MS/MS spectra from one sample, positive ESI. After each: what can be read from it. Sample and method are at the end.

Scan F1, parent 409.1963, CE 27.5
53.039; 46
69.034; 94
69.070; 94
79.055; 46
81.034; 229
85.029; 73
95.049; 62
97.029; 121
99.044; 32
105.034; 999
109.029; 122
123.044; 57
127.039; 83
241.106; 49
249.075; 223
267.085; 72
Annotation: Small ions: 127.039 C6H7O3+, 123.044 C7H7O2+, 109.029 C6H5O2+, 97.029 C5H5O2+, 95.049 C6H7O+, 85.029 C4H5O2+, 81.034 C5H5O+, 69.070 C5H9+, 69.034 C4H5O+. Ranked ion formulas (unconfirmed): C20H29N2O7+ (88% of fragment height).

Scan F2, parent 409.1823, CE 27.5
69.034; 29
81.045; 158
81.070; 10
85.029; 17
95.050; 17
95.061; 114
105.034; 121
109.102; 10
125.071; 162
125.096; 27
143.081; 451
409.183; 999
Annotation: Small ions: 143.081 C6H11N2O2+, 125.096 C8H13O+, 125.071 C6H9N2O+, 95.061 C5H7N2+, 81.045 C4H5N2+. Ranked ion formulas (unconfirmed): C16H29N2O10+ (91% of fragment height).

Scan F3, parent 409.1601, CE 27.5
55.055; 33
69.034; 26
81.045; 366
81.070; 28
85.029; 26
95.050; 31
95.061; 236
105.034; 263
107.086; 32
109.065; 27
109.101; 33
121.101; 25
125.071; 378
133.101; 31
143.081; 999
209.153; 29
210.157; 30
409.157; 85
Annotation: Ranked ion formulas (unconfirmed): C19H25N2O8+ (88% of fragment height). Top candidate: [M+H]+ of C19H24N2O8. If C19H25N2O8+: peaks explained: 143.081 C6H11N2O2+, 125.071 C6H9N2O+, 105.034 C7H5O+, 95.061 C5H7N2+, 81.045 C4H5N2+.

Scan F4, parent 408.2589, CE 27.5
55.055; 76 <C4H7+>
69.071; 95 <C5H9+>
79.055; 114 <C6H7+>
81.034; 80 <C5H5O+>
81.070; 167 <C6H9+>
83.086; 101 <C6H11+>
85.029; 252 <C4H5O2+>
95.086; 478 <C7H11+>
105.034; 534 <C7H5O+>
107.049; 999 <C7H7O+>
109.101; 292 <C8H13+>
123.044; 80 <C7H7O2+>
127.039; 122 <C6H7O3+>
163.039; 178 <C9H7O3+>
165.164; 374 <C12H21+>
193.159; 99 <C13H21O+>
211.169; 182 <C13H23O2+>
267.086; 121
Annotation: C19H38NO8+; most likely C19H34O8 as [M+NH4]+. No structure assigned. Estimated probability 0.78.

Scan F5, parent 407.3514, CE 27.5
55.055; 32
57.071; 97 <C4H9+>
67.055; 366 <C5H7+>
69.070; 75 <C5H9+>
71.050; 70 <C4H7O+>
71.086; 55 <C5H11+>
81.070; 75 <C6H9+>
83.086; 57 <C6H11+>
92.090; 149
95.049; 143 <C6H7O+>
95.086; 76 <C7H11+>
99.044; 97 <C5H7O2+>
113.060; 57 <C6H9O2+>
123.044; 252 <C7H7O2+>
125.060; 93 <C7H9O2+>
141.054; 999 <C7H9O3+>
389.339; 58
407.352; 544 <C26H47O3+ (precursor)>
Annotation: C26H47O3+; most likely C26H46O3 as [M+H]+. No structure assigned. Estimated probability 0.82.
Chance of each structure for C26H46O3 [M+H]+: 2-heptadecyl-4-hydroxy-2,3,4,6,7,8-hexahydrochromen-5-one, CCCCCCCCCCCCCCCCCC1CC(O)C2=C(CCCC2=O)O1: 0.11; CC(C)CCCC(C)CCCC(C)CCCC1(C)CCC2=C(CCC(O)C2=O)O1 (in silico): 0.07; 3-henicos-1-enyloxane-2,6-dione, CCCCCCCCCCCCCCCCCCCC=CC1CCC(=O)OC1=O: 0.03; other: 0.79

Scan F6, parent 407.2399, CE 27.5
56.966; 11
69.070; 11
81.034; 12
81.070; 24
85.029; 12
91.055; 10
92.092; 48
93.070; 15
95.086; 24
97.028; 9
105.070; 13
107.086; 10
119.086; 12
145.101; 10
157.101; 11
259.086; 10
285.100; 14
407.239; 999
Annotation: Small ions: 157.101 C12H13+, 145.101 C11H13+, 119.086 C9H11+, 107.086 C8H11+, 105.070 C8H9+, 97.028 C5H5O2+, 95.086 C7H11+, 93.070 C7H9+, 91.055 C7H7+, 85.029 C4H5O2+, 81.070 C6H9+, 81.034 C5H5O+, 69.070 C5H9+. Possible markers: 91.055 (benzyl or tropylium).

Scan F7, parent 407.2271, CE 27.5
71.050; 165 <C4H7O+>
81.070; 122 <C6H9+>
83.086; 120 <C6H11+>
93.070; 108 <C7H9+>
95.086; 103 <C7H11+>
99.044; 308 <C5H7O2+>
107.086; 207 <C8H11+>
109.065; 268 <C7H9O+>
109.101; 120 <C8H13+>
121.101; 145 <C9H13+>
123.080; 999 <C8H11O+>
123.117; 114 <C9H15+>
133.101; 146 <C10H13+>
173.132; 107 <C13H17+>
183.138; 106 <C11H19O2+>
191.143; 129 <C13H19O+>
209.153; 111 <C13H21O2+>
227.164; 389 <C13H23O3+>
Annotation: C19H35O9+; most likely C19H34O9 as [M+H]+. No structure assigned. Estimated probability 0.72.
Chance of each structure for C19H34O9 [M+H]+: CC(O)CCC1C(C(=O)OC2OC(CO)C(O)C(O)C2O)CC(O)CC1(C)C: 0.09; CC1CC(O)CC(C)(C)C1(O)C=CC(CO)OC1OC(CO)C(O)C(O)C1O: 0.05; CC1C(O)C(O)CC(C)(C)C1C=CC(O)COC1OC(CO)C(O)C(O)C1O: 0.04; CC(O)C=CC1(O)C(C)C(OC2OC(CO)C(O)C(O)C2O)C(O)CC1(C)C: 0.03; other: 0.79

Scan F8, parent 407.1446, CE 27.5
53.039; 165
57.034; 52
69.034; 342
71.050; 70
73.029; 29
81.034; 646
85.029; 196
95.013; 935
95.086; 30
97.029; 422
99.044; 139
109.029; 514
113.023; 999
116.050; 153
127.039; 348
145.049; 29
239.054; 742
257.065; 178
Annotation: Ranked ion formulas (unconfirmed): C19H23N2O8+ (93% of fragment height). Top candidate: [M+H]+ of C19H22N2O8. If C19H23N2O8+: peaks explained: 257.065 C11H13O7+, 239.054 C11H11O6+, 127.039 C6H7O3+, 116.050 C8H6N+, 113.023 C5H5O3+, 109.029 C6H5O2+, 99.044 C5H7O2+, 97.029 C5H5O2+, 95.013 C5H3O2+, 85.029 C4H5O2+, 81.034 C5H5O+, 71.050 C4H7O+, 69.034 C4H5O+, 57.034 C3H5O+, 53.039 C4H5+.

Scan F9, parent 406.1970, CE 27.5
55.055; 719 <C4H7+>
72.081; 266 <C4H10N+>
82.066; 440 <C5H8N+>
91.055; 194 <C7H7+>
98.060; 260 <C5H8NO+>
119.049; 273 <C8H7O+>
119.073; 342 <C8H9N+•>
123.044; 214 <C7H7O2+>
136.076; 999 <C8H10NO+>
162.055; 175 <C9H8NO2+>
165.054; 261 <C9H9O3+>
177.091; 204 <C11H13O2+>
182.081; 378 <C9H12NO3+>
190.122; 412 <C12H16NO+>
197.128; 327 <C10H17N2O2+>
225.123; 144 <C11H17N2O3+>
261.122; 263
406.196; 157 <C20H28N3O6+ (precursor)>
Annotation: C20H28N3O6+; most likely C20H27N3O6 as [M+H]+. No structure assigned. Estimated probability 0.81.

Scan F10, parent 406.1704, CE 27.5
55.019; 44 <C3H3O+>
69.034; 40 <C4H5O+>
73.029; 380 <C3H5O2+>
85.029; 41 <C4H5O2+>
95.050; 61 <C6H7O+>
105.034; 325 <C7H5O+>
123.044; 107 <C7H7O2+>
140.047; 488 <C7H8O3+•>
155.070; 580 <C8H11O3+>
167.070; 51 <C9H11O3+>
171.065; 49 <C8H11O4+>
173.081; 38
179.070; 31
181.049; 999 <C9H9O4+>
181.083; 49
209.081; 178 <C11H13O4+>
227.091; 796 <C11H15O5+>
267.086; 59
Annotation: Tentatively COc1cc(C(=O)CCOC2OC(CO)C(O)C(O)C2O)cc(OC)c1O or a related isomer (C17H24O10, [M+NH4]+). Estimated probability 0.51.

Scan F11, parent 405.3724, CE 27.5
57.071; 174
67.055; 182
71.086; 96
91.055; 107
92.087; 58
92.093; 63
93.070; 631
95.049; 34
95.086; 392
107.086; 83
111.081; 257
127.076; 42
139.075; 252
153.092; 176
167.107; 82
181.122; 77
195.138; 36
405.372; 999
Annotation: Ranked ion formulas (unconfirmed): C27H49O2+ (84% of fragment height). If C27H49O2+: main product ions: 195.138 C12H19O2+, 181.122 C11H17O2+, 167.107 C10H15O2+, 153.092 C9H13O2+, 139.075 C8H11O2+, 127.076 C7H11O2+, 111.081 C7H11O+, 107.086 C8H11+, 95.086 C7H11+, 95.049 C6H7O+, 93.070 C7H9+, 91.055 C7H7+, 71.086 C5H11+, 67.055 C5H7+, 57.071 C4H9+.

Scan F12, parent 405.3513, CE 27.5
67.055; 689 <C5H7+>
69.071; 387 <C5H9+>
81.070; 985 <C6H9+>
93.070; 515 <C7H9+>
95.086; 833 <C7H11+>
105.070; 882 <C8H9+>
107.086; 719 <C8H11+>
109.101; 882 <C8H13+>
119.086; 827 <C9H11+>
121.101; 425 <C9H13+>
131.085; 345 <C10H11+>
133.101; 458 <C10H13+>
145.101; 668 <C11H13+>
147.117; 533 <C11H15+>
159.116; 553 <C12H15+>
161.132; 369 <C12H17+>
201.164; 353 <C15H21+>
405.350; 999 <C30H45+ (precursor)>
Annotation: Best ion formula, uncertain: C30H45+. Estimated probability 0.89.

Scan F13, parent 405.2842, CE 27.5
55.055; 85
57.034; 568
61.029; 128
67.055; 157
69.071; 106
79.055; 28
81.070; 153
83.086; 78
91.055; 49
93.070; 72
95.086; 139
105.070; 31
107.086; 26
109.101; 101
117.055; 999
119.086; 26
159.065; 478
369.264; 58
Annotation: Small ions: 117.055 C5H9O3+, 109.101 C8H13+, 95.086 C7H11+, 93.070 C7H9+, 83.086 C6H11+, 81.070 C6H9+, 69.071 C5H9+, 61.029 C2H5O2+.

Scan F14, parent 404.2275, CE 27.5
55.055; 45 <C4H7+>
57.034; 35
81.070; 38
85.029; 74 <C4H5O2+>
95.086; 36
97.101; 66 <C7H13+>
105.034; 63 <C7H5O+>
105.070; 49 <C8H9+>
107.086; 46 <C8H11+>
119.086; 37
123.080; 999 <C8H11O+>
125.096; 52 <C8H13O+>
133.100; 36
149.096; 40 <C10H13O+>
151.075; 46 <C9H11O2+>
189.127; 40 <C13H17O+>
207.138; 440 <C13H19O2+>
225.148; 52
Annotation: C19H34NO8+; most likely C19H30O8 as [M+NH4]+. No structure assigned. Estimated probability 0.89.
Chance of each structure for C19H30O8 [M+NH4]+: CC1=CC(=O)CC(C)(C)C1C1OC1C(C)OC1OC(CO)C(O)C(O)C1O (in silico): 0.07; CC(=O)CCC1=C(C)C(=O)C(OC2OC(CO)C(O)C(O)C2O)CC1(C)C: 0.06; other: 0.87

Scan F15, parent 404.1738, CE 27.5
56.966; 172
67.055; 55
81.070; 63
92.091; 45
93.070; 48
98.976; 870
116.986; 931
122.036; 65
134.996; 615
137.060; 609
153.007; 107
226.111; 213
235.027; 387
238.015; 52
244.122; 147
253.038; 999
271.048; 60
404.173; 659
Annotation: Small ions: 81.070 C6H9+, 67.055 C5H7+.

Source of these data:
Species named by the depositors: Prunus persica
Acquired on: Q Exactive
Project: Reference metabolome of Prunus persica, several tissues, redundant spectra removed
